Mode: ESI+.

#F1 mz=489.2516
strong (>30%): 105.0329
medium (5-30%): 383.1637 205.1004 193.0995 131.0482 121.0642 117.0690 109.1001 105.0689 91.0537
Low-mass fragments fit 121.0642 C8H9O+, 117.0690 C9H9+, 109.1001 C8H13+, 105.0689 C8H9+, 91.0537 C7H7+. Observed at 20.2 min.

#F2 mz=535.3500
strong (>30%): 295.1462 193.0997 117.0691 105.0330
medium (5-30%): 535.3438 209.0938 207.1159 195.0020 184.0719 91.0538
Low-mass fragments fit 117.0691 C9H9+, 91.0538 C7H7+. Observed at 20.4 min.

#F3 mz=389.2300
strong (>30%): 347.1816 [C20H27O5+ (loss of C3H6)] 127.0382 [C6H7O3+]
medium (5-30%): 361.3059 269.2447 207.0798 [C15H11O+ (loss of C8H22O4)] 123.0793 [C8H11O+] 105.0689 [C8H9+] 99.0069 [C4H3O3+] 95.0853 [C7H11+] 91.0540 [C7H7+]
Ion formula probably C23H33O5+. Observed at 20.3 min.

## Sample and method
Species: Homo sapiens
MS platform: LTQ Orbitrap Velos
Sample metadata: treatment: icMERS-CoV infection; extract: MPLEx chloroform/methanol, lipid phase; method: lipidomics, positive mode, LC-MS/MS, LTQ Orbitrap Velos; time: 48 h; material: primary human airway epithelial cells
Dataset: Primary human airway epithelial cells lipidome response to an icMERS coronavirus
